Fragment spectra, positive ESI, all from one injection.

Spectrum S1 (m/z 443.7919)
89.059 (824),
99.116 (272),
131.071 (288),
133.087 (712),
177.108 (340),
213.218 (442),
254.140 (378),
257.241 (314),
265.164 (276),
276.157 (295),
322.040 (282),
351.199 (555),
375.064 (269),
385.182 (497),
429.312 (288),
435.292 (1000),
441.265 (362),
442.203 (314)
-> Fragments with one fitting formula: 99.116 C7H15+, 89.059 C4H9O2+. Commonly read as 89.059 (polyethylene glycol unit), though other structures fit. No formula scored well. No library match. Retention 6.5 min.

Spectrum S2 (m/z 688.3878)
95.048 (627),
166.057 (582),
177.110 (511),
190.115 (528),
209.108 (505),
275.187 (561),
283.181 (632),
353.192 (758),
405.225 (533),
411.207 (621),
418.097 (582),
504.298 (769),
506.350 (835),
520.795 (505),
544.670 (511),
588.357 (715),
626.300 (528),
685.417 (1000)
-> Best ion formula, uncertain: C36H60NNaO8P+. Another ion of the same compound would help confirm this. Retention 6.5 min.
Peak formulas, by exact mass: 275.187 C14H27O5+

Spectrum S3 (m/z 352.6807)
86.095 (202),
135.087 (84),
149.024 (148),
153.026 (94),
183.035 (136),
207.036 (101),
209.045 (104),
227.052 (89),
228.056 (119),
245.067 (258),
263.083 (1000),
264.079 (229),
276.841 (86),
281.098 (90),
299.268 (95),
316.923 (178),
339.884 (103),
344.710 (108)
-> Fragments with one fitting formula: 86.095 C5H12N+. Commonly read as 86.095 (leucine or isoleucine immonium), though other structures fit. No formula scored well. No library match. Retention 6.5 min.

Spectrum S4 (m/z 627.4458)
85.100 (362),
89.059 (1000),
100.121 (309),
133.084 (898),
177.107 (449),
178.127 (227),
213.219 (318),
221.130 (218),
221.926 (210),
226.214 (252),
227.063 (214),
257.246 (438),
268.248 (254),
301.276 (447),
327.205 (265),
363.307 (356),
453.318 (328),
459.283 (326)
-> Fragments with one fitting formula: 89.059 C4H9O2+, 85.100 C6H13+. Commonly read as 89.059 (polyethylene glycol unit), though other structures fit. No formula scored well. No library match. Retention 6.6 min.

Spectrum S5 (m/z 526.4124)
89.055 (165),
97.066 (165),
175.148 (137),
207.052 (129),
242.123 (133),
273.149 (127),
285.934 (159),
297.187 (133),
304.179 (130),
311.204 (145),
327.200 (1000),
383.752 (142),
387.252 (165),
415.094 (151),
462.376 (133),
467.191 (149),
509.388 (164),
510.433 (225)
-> Losses from the precursor: NH3 to 509.388. Fragments with one fitting formula: 97.066 C6H9O+. No formula scored well. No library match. Retention 6.9 min.

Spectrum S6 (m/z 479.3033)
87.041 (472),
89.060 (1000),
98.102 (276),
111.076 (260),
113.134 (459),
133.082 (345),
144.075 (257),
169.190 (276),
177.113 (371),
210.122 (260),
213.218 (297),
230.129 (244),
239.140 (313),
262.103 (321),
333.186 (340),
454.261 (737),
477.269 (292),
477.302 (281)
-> Fragments with one fitting formula: 113.134 C8H17+, 89.060 C4H9O2+. Commonly read as 89.060 (polyethylene glycol unit), though other structures fit. No formula scored well. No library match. Retention 6.5 min.

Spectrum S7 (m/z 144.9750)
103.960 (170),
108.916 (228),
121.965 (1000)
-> Likely inorganic or metal-containing ion. This scan alone may not settle the call. Retention 8.3 min.

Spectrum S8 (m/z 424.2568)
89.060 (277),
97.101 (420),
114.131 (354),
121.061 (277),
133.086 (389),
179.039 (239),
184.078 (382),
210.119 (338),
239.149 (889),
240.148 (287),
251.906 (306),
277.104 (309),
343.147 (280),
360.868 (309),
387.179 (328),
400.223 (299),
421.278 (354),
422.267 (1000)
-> Fragments with one fitting formula: 97.101 C7H13+, 89.060 C4H9O2+. Commonly read as 89.060 (polyethylene glycol unit), though other structures fit. No formula scored well. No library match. Retention 6.5 min.

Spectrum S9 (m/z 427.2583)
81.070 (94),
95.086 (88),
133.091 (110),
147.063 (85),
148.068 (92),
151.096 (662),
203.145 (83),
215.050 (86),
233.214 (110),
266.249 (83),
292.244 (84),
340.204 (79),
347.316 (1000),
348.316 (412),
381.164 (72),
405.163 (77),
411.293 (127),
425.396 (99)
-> Fragments with one fitting formula: 95.086 C7H11+. No formula scored well. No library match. Retention 7.0 min.

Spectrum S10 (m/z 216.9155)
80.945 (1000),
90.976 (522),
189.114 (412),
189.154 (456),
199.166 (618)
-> Likely inorganic or metal-containing ion. This scan alone may not settle the call. Retention 9.8 min.

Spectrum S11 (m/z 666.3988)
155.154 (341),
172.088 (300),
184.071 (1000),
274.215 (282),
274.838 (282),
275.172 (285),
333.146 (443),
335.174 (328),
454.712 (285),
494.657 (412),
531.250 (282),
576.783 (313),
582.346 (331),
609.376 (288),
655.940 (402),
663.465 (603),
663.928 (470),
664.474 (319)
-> Fragments with one fitting formula: 155.154 C9H19N2+. No formula scored well. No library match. Retention 6.4 min.

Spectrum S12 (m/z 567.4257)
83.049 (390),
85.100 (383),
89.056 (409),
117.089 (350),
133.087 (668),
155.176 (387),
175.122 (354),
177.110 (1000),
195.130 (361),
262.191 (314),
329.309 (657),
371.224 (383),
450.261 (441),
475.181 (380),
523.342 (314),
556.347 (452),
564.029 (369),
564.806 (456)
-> Fragments with one fitting formula: 85.100 C6H13+. No formula scored well. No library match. Retention 7.3 min.

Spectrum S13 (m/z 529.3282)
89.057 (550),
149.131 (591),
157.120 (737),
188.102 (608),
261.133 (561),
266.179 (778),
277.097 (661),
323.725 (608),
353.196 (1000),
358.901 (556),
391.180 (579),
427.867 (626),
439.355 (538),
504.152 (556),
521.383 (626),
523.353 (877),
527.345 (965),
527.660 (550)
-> Best ion formula, uncertain: C26H51NaO7P+. Another ion of the same compound would help confirm this. Retention 6.5 min.

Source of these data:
Species: Homo sapiens
Instrument: maXis
Preparation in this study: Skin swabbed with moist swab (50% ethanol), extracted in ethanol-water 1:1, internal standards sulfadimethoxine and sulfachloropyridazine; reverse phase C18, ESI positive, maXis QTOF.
Extract: ethanol-water 1:1
Material: facial skin swab
Clinical group: healthy
Method: C18 reverse phase, ESI positive, maXis
Data set: Shiseido skin samples
